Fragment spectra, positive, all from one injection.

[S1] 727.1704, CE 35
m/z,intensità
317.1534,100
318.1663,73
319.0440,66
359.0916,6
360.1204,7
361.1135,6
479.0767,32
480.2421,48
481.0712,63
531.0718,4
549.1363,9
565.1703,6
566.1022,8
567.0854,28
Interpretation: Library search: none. Candidate ion formulas, none certain: C25H36N4O19P+ (score 0.29, explains 94%). tR 2309 s.

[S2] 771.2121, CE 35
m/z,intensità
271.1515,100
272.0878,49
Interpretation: Best ion formula, uncertain: C37H39O18+. This scan alone may not settle the call. tR 2317 s.

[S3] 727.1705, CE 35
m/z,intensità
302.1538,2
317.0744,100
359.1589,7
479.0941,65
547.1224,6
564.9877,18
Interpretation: Composition C31H35O20+; not identified further. This scan alone may not settle the call. tR 2322 s.

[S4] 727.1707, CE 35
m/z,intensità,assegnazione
317.0855,100,C13H17O9+
359.2527,7,
479.0681,64,C17H19O16+
547.0950,7,C21H23O17+
565.0067,18,
Interpretation: Ion C31H35O20+, likely [M+H]+ of C31H34O20; structure open. Class: Flavonoids. This scan alone may not settle the call. tR 2324 s.
Chance of each structure: COc1cc(-c2oc3cc(OC4OC(CO)C(O)C(O)C4O)cc(O)c3c(=O)c2OC2OC(COC(=O)CC(=O)O)C(O)C(O)C2O)ccc1O as [M+H]+ (in silico) (0.08); COc1cc(-c2[o+]c3cc(O)cc(OC4OC(COC(=O)CC(=O)O)C(O)C(O)C4O)c3cc2OC2OC(CO)C(O)C(O)C2O)cc(O)c1O as [M]+ (0.04); none of these (0.88)

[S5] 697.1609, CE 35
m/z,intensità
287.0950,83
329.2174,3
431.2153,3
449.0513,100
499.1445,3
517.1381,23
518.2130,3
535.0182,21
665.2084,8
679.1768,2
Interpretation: Best ion formula, uncertain: C30H33O19+. This scan alone may not settle the call. tR 2326 s.

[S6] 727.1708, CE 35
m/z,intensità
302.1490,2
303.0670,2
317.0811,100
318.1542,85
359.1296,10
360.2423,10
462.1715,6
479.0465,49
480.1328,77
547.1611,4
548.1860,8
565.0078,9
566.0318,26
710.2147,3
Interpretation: Best ion formula, uncertain: C31H35O20+. This scan alone may not settle the call. tR 2326 s.

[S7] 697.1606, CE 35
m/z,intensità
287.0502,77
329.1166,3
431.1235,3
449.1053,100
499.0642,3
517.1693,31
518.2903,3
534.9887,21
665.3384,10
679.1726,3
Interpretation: Best ion formula, uncertain: C30H33O19+. This scan alone may not settle the call. tR 2328 s.

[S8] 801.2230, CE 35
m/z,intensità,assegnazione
286.0667,9,
301.0860,100,C20H13O3+
Interpretation: Ion C38H41O19+, likely [M]+ of C38H41O19; structure open. Class: Flavonoids. This scan alone may not settle the call. tR 2328 s.
Chance of each structure for C38H41O19 [M]+: COc1cc(C=CC(=O)OCC2OC(Oc3cc4c(OC5OC(CO)C(O)C(O)C5O)cc(O)cc4[o+]c3-c3ccc(O)c(OC)c3)C(O)C(O)C2O)ccc1O (in silico) (0.07); COc1cc(C=CC(=O)OCC2OC(OCC3OC(Oc4cc5c(O)cc(O)cc5[o+]c4-c4ccc(O)c(OC)c4)C(O)C(O)C3O)C(O)C(O)C2O)ccc1O (in silico) (0.03); none of these (0.90)

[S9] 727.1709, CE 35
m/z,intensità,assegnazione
303.0485,3,
317.0704,100,C9H17O12+
318.1796,58,
359.2018,8,C25H27O2+
360.0906,6,
461.1379,3,
462.1294,4,
479.0402,40,
480.1210,57,C29H20O7+•
530.1842,2,
547.1122,4,C18H27O19+
548.2344,9,
565.0667,12,C20H21O19+
566.0652,23,
Interpretation: Best ion formula, uncertain: C31H35O20+. This scan alone may not settle the call. tR 2329 s.

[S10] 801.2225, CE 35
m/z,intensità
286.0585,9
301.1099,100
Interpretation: Composition C38H41O19+; not identified further. This scan alone may not settle the call. tR 2330 s.

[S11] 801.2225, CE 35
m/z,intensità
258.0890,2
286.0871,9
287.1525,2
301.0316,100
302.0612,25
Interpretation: Composition C38H41O19+; not identified further. This scan alone may not settle the call. tR 2330 s.

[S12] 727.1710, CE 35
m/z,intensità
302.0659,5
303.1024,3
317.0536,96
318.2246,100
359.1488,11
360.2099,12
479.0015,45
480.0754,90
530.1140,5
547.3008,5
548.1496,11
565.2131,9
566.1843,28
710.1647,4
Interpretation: Best ion formula, uncertain: C31H35O20+. This scan alone may not settle the call. Some main peaks are unassigned, so the spectrum may be mixed. tR 2330 s.

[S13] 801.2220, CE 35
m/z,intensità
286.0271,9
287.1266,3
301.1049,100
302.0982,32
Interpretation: Composition C38H41O19+; not identified further. This scan alone may not settle the call. tR 2332 s.

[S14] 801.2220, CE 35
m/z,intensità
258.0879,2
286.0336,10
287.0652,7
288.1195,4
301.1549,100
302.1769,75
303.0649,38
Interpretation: Composition C38H41O19+; not identified further. This scan alone may not settle the call. Some main peaks are unassigned, so the spectrum may be mixed. tR 2332 s.

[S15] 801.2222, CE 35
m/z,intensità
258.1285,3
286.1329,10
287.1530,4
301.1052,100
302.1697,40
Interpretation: Composition C38H41O19+; not identified further. This scan alone may not settle the call. tR 2333 s.

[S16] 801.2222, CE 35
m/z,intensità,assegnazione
258.0596,3,
286.0399,11,
287.0988,7,
288.1179,4,
301.1345,100,
302.1291,71,C21H18O2+•
303.0917,41,C9H19O11+
Interpretation: Ion C38H41O19+, likely [M]+ of C38H41O19; structure open. This scan alone may not settle the call. tR 2333 s.
Chance of each structure for C38H41O19 [M]+: COc1cc(C=CC(=O)OCC2OC(Oc3cc4c(OC5OC(CO)C(O)C(O)C5O)cc(O)cc4[o+]c3-c3ccc(O)c(OC)c3)C(O)C(O)C2O)ccc1O (in silico) (0.07); COc1cc(C=CC(=O)OCC2OC(OCC3OC(Oc4cc5c(O)cc(O)cc5[o+]c4-c4ccc(O)c(OC)c4)C(O)C(O)C3O)C(O)C(O)C2O)ccc1O (in silico) (0.03); none of these (0.90)

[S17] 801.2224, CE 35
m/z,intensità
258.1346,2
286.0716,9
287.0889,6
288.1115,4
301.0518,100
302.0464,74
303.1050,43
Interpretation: Composition C38H41O19+; not identified further. This scan alone may not settle the call. tR 2335 s.

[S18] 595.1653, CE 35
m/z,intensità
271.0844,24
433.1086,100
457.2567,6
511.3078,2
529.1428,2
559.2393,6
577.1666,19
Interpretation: Composition C27H31O15+; not identified further. tR 2338 s.

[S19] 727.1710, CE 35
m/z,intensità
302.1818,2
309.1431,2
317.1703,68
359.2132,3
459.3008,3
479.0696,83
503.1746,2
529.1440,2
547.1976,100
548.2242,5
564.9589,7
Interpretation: Composition C31H35O20+; not identified further. This scan alone may not settle the call. Some main peaks are unassigned, so the spectrum may be mixed. tR 2347 s.

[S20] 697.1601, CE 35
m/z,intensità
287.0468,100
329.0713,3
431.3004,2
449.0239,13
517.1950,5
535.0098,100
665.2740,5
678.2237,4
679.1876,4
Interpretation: Best ion formula, uncertain: C30H33O19+. This scan alone may not settle the call. tR 2352 s.

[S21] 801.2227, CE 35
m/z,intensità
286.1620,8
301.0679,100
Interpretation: Composition C38H41O19+; not identified further. This scan alone may not settle the call. tR 2353 s.

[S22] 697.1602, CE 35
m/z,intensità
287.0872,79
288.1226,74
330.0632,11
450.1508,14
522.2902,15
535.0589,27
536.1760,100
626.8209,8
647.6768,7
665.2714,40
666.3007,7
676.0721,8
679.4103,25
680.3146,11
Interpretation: Best ion formula, uncertain: C30H33O19+. This scan alone may not settle the call. Some main peaks are unassigned, so the spectrum may be mixed. tR 2354 s.

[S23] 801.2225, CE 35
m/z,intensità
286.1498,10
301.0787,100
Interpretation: Composition C38H41O19+; not identified further. This scan alone may not settle the call. tR 2355 s.

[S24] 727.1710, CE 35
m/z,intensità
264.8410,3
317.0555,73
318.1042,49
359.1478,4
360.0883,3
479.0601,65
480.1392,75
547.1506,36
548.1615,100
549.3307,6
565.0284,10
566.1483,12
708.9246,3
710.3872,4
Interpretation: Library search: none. Candidate ion formulas, none certain: C25H36N4O19P+ (score 0.11, explains 86%). tR 2355 s.

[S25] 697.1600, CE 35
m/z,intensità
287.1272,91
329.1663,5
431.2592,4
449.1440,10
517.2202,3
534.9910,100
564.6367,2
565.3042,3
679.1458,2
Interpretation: Best ion formula, uncertain: C30H33O19+. This scan alone may not settle the call. Some main peaks are unassigned, so the spectrum may be mixed. tR 2356 s.

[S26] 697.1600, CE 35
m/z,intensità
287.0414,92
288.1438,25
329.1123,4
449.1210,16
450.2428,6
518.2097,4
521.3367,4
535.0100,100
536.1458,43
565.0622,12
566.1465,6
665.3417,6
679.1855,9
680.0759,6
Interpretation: Composition C30H33O19+; not identified further. This scan alone may not settle the call. Some main peaks are unassigned, so the spectrum may be mixed. tR 2356 s.

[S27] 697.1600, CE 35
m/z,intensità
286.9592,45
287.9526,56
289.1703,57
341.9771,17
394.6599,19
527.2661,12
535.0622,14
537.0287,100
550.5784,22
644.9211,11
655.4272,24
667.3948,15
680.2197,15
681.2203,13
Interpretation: Composition C30H33O19+; not identified further. This scan alone may not settle the call. Some main peaks are unassigned, so the spectrum may be mixed. tR 2357 s.

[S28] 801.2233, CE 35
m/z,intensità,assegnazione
286.0338,8,
301.1075,100,C17H17O5+
Interpretation: Ion C38H41O19+, likely [M]+ of C38H41O19; structure open. Class: Flavonoids. This scan alone may not settle the call. tR 2357 s.
Chance of each structure for C38H41O19 [M]+: COc1cc(C=CC(=O)OCC2OC(Oc3cc4c(OC5OC(CO)C(O)C(O)C5O)cc(O)cc4[o+]c3-c3ccc(O)c(OC)c3)C(O)C(O)C2O)ccc1O (in silico) (0.07); COc1cc(C=CC(=O)OCC2OC(OCC3OC(Oc4cc5c(O)cc(O)cc5[o+]c4-c4ccc(O)c(OC)c4)C(O)C(O)C3O)C(O)C(O)C2O)ccc1O (in silico) (0.03); none of these (0.90)

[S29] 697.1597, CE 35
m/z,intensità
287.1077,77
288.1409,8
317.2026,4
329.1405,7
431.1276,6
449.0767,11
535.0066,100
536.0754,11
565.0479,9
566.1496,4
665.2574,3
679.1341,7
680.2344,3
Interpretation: Composition C30H33O19+; not identified further. This scan alone may not settle the call. Some main peaks are unassigned, so the spectrum may be mixed. tR 2358 s.

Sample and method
Listed for the study as a whole: Petroselinum crispum, blank sample
MS platform: LTQ-FT (Thermo Fisher Scientific)
Sample metadata: tissue: shoot; cultivar: Paramount; treatment: greenhouse grown, 34S labeled; organism: Petroselinum crispum
Data set: LC-MS analysis of parsley
